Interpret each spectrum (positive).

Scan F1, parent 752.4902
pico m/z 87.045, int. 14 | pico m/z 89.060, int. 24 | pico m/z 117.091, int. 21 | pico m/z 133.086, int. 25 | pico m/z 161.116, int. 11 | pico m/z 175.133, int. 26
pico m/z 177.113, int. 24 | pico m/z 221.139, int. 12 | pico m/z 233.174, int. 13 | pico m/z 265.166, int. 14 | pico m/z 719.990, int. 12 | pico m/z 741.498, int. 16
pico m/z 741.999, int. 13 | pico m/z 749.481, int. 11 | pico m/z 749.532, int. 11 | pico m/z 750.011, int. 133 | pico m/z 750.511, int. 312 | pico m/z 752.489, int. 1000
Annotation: By mass alone: 133.086 C6H13O3+, 117.091 C6H13O2+, 89.060 C4H9O2+. Retention time: 7.9 min.

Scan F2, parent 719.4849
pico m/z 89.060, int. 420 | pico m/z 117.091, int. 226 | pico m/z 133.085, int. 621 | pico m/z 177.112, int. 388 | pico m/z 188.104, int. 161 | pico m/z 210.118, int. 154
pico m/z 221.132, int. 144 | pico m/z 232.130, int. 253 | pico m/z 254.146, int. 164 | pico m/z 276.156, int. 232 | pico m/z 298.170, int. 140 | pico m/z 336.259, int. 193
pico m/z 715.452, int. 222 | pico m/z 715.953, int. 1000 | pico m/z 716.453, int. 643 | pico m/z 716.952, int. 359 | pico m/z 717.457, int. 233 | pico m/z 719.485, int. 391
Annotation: By mass alone: 117.091 C6H13O2+, 89.060 C4H9O2+. Possible markers: 89.060 (polyethylene glycol unit). Retention time: 7.9 min.

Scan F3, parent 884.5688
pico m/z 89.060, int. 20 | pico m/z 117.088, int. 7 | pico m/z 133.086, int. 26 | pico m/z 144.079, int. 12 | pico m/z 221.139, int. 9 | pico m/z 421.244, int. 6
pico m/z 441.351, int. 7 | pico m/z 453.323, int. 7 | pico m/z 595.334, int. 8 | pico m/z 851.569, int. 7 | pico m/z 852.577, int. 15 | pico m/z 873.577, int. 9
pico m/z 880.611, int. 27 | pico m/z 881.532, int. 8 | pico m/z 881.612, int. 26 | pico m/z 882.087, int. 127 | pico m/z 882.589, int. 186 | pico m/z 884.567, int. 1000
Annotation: By mass alone: 133.086 C6H13O3+, 89.060 C4H9O2+. Retention time: 7.8 min.

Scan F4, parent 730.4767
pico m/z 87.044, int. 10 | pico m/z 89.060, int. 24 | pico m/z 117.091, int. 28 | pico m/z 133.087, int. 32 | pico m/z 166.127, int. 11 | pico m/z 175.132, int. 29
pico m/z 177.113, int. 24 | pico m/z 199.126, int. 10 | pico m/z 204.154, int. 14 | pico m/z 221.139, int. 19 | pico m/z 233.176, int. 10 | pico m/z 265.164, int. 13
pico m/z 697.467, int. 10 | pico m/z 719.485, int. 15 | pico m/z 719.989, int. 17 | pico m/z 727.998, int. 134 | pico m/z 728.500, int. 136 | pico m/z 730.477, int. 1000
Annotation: By mass alone: 117.091 C6H13O2+, 89.060 C4H9O2+, 87.044 C4H7O2+. Possible markers: 89.060 (polyethylene glycol unit). Retention time: 7.9 min.

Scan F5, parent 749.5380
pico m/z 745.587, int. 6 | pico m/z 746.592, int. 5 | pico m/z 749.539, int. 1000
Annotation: Best ion formula, uncertain: C38H78NaO12+. Another ion of the same compound would help confirm this. Retention time: 7.6 min.

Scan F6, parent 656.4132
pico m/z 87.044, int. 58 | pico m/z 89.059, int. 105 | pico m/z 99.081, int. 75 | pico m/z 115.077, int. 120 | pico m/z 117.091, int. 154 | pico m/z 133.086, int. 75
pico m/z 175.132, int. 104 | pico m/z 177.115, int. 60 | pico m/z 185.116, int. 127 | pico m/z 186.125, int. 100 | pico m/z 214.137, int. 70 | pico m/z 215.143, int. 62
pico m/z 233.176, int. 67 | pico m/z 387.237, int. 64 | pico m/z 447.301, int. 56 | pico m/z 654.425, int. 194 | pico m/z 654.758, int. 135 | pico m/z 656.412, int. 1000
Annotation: By mass alone: 133.086 C6H13O3+, 117.091 C6H13O2+, 99.081 C6H11O+, 89.059 C4H9O2+, 87.044 C4H7O2+. Possible markers: 133.086 (polyethylene glycol unit), 89.059 (polyethylene glycol unit). Retention time: 7.7 min.

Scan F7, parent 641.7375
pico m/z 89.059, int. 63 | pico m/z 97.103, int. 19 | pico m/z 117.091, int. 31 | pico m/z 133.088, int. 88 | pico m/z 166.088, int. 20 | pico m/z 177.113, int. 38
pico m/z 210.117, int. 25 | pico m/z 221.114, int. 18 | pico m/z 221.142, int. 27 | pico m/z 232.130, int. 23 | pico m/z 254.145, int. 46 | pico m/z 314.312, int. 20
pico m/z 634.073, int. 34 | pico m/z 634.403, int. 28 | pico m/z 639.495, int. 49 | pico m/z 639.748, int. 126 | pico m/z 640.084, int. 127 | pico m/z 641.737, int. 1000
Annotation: By mass alone: 117.091 C6H13O2+, 89.059 C4H9O2+. Possible markers: 89.059 (polyethylene glycol unit). Retention time: 7.7 min.

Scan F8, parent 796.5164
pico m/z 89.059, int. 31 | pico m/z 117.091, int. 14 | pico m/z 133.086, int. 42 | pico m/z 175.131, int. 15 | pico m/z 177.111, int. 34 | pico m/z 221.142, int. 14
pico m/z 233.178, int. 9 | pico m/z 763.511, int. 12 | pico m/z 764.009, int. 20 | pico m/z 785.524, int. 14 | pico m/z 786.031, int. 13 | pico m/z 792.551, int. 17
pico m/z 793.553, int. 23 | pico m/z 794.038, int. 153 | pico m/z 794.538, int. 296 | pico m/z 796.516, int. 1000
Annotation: By mass alone: 133.086 C6H13O3+, 89.059 C4H9O2+. Retention time: 7.9 min.

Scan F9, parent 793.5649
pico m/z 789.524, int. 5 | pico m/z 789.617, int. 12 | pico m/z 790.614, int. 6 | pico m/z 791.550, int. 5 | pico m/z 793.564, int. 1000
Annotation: Best ion formula, uncertain: C40H82NaO13+. Another ion of the same compound would help confirm this. Retention time: 7.6 min.

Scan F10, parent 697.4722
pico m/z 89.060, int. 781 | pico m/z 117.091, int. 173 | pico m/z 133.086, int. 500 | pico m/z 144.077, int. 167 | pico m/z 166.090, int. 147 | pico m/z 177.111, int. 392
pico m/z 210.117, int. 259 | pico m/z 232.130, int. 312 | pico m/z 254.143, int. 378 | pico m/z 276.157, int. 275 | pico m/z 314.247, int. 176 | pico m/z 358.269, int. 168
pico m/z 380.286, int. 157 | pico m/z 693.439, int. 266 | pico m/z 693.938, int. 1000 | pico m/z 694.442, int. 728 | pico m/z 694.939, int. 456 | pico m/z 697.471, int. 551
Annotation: By mass alone: 133.086 C6H13O3+, 117.091 C6H13O2+, 89.060 C4H9O2+. Possible markers: 133.086 (polyethylene glycol unit), 89.060 (polyethylene glycol unit). Retention time: 7.9 min.

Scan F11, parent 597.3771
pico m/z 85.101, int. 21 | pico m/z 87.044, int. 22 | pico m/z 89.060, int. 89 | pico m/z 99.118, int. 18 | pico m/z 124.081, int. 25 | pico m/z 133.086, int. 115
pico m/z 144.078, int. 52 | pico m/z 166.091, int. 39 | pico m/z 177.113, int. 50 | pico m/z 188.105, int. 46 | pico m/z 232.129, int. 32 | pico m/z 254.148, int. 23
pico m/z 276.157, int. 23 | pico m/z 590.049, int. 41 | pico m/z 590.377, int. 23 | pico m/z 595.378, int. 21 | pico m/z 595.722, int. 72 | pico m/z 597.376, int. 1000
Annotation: By mass alone: 133.086 C6H13O3+, 87.044 C4H7O2+, 85.101 C6H13+. Possible markers: 133.086 (polyethylene glycol unit). Retention time: 7.8 min.

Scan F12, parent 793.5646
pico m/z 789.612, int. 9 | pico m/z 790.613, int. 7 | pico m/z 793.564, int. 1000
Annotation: Best ion formula, uncertain: C40H82NaO13+. Another ion of the same compound would help confirm this. Retention time: 7.6 min.

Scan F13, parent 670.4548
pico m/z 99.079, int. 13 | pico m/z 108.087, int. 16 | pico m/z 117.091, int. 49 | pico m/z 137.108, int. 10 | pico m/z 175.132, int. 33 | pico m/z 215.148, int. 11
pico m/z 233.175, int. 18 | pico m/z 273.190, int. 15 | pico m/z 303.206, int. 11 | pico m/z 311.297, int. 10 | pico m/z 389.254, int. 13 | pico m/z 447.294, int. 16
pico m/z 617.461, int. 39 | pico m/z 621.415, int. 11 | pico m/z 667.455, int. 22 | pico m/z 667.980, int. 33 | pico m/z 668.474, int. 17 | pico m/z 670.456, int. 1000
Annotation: By mass alone: 117.091 C6H13O2+. Retention time: 7.7 min.

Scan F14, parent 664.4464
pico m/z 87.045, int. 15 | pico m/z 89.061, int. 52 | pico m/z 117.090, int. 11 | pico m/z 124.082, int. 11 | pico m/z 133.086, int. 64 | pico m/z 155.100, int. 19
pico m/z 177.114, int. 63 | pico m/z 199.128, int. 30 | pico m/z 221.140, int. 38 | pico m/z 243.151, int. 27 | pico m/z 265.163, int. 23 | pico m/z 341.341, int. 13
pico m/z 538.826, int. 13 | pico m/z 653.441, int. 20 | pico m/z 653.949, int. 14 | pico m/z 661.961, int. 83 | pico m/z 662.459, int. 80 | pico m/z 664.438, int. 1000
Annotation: By mass alone: 133.086 C6H13O3+, 87.045 C4H7O2+. Possible markers: 133.086 (polyethylene glycol unit). Retention time: 7.9 min.

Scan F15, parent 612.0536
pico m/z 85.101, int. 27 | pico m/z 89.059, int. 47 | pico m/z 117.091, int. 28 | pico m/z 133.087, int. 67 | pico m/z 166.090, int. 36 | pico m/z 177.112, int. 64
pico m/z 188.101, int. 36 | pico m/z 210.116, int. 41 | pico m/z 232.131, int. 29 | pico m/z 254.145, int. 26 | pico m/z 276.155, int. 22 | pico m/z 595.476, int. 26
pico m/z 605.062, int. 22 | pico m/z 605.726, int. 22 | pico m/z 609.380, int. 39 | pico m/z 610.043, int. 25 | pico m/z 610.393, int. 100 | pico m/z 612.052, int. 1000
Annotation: By mass alone: 85.101 C6H13+. Retention time: 7.8 min.

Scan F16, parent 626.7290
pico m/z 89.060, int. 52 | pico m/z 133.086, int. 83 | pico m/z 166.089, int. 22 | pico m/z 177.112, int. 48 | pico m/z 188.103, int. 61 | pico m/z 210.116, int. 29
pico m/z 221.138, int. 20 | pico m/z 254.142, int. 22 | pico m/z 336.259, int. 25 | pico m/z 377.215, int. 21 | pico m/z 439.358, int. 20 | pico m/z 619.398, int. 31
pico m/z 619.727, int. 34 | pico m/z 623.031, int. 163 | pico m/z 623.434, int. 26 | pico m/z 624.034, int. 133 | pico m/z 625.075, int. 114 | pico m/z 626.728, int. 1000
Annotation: By mass alone: 133.086 C6H13O3+, 89.060 C4H9O2+. Possible markers: 133.086 (polyethylene glycol unit), 89.060 (polyethylene glycol unit). Retention time: 7.7 min.

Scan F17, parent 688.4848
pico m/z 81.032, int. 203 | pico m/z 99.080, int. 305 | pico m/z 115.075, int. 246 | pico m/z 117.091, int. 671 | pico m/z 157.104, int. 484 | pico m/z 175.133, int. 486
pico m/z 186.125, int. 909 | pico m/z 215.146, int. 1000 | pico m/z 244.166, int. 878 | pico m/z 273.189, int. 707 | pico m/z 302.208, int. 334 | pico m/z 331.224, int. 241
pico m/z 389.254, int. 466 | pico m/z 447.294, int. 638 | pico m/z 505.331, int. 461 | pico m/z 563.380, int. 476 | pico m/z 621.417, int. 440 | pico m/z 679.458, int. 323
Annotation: By mass alone: 117.091 C6H13O2+, 115.075 C6H11O2+, 99.080 C6H11O+. Retention time: 7.8 min.

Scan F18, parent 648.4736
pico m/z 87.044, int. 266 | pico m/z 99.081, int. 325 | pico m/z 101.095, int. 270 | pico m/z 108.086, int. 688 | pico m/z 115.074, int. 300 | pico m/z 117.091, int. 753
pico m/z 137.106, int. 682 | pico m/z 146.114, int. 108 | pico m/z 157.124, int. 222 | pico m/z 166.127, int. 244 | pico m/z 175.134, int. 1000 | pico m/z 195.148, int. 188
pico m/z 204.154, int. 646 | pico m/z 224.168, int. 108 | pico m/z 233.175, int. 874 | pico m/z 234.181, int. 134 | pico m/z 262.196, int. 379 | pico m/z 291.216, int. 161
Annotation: By mass alone: 117.091 C6H13O2+, 99.081 C6H11O+, 87.044 C4H7O2+. Retention time: 7.6 min.

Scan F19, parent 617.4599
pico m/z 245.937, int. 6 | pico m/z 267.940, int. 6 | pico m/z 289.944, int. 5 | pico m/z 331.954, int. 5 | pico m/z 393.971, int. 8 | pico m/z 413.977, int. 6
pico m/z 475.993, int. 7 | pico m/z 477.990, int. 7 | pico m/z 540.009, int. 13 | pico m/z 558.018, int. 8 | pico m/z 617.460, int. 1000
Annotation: Ion formula C32H66NaO9+; adduct and structure open. Another ion of the same compound would help confirm this. Retention time: 7.7 min.

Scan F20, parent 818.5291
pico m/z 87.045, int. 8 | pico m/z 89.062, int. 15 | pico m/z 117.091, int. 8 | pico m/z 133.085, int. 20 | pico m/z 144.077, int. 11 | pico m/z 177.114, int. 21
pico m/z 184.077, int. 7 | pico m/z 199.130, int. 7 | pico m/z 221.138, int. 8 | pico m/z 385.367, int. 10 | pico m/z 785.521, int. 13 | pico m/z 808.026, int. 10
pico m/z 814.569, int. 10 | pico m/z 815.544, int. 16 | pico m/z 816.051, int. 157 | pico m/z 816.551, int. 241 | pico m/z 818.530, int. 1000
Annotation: Best ion formula, uncertain: C46H77NO9P+. A better scan would help confirm this. Retention time: 7.8 min.

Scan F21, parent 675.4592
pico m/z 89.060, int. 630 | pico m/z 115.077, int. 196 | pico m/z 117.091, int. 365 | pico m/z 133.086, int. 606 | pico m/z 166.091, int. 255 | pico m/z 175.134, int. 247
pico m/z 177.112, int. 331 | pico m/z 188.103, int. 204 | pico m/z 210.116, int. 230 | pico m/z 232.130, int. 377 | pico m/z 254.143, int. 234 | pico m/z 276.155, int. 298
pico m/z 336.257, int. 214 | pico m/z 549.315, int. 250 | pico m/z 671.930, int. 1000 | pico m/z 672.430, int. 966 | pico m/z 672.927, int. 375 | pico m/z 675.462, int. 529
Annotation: By mass alone: 133.086 C6H13O3+, 117.091 C6H13O2+, 89.060 C4H9O2+. Possible markers: 133.086 (polyethylene glycol unit), 89.060 (polyethylene glycol unit). Retention time: 7.9 min.

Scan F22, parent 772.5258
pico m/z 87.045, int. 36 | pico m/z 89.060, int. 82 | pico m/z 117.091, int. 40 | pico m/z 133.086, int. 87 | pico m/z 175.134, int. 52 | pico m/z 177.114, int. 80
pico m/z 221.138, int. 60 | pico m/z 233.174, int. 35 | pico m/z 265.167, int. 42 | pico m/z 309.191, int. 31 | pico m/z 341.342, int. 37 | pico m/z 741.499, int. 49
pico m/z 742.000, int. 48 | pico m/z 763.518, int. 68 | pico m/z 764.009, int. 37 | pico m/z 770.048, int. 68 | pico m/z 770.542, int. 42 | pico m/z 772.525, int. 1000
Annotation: By mass alone: 133.086 C6H13O3+, 89.060 C4H9O2+. Possible markers: 133.086 (polyethylene glycol unit), 89.060 (polyethylene glycol unit). Retention time: 7.9 min.

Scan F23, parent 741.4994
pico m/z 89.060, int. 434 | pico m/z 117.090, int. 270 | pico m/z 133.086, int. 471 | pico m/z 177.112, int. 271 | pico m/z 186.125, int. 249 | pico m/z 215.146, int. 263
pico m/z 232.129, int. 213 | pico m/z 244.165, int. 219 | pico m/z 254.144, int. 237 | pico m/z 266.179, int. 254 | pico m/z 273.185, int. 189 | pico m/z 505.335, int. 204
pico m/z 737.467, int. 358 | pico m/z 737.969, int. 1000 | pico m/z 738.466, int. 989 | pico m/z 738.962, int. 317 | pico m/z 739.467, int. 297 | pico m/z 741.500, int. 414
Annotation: By mass alone: 133.086 C6H13O3+, 89.060 C4H9O2+. Possible markers: 133.086 (polyethylene glycol unit), 89.060 (polyethylene glycol unit). Retention time: 7.9 min.

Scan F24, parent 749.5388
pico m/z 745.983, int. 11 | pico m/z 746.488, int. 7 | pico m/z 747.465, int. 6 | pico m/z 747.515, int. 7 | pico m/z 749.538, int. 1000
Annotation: Best ion formula, uncertain: C38H78NaO12+. Another ion of the same compound would help confirm this. Retention time: 7.6 min.

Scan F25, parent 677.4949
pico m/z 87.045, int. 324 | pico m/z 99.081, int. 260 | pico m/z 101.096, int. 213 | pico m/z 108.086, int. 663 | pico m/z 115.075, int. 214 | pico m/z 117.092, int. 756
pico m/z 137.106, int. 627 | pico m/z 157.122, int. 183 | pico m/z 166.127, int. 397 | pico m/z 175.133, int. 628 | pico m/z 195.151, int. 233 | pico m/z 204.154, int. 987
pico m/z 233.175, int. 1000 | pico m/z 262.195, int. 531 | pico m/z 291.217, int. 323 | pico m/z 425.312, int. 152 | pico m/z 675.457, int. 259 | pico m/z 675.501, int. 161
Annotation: By mass alone: 157.122 C9H17O2+, 137.106 C8H13N2+, 117.092 C6H13O2+, 115.075 C6H11O2+, 101.096 C6H13O+, 87.045 C4H7O2+. Retention time: 7.8 min.
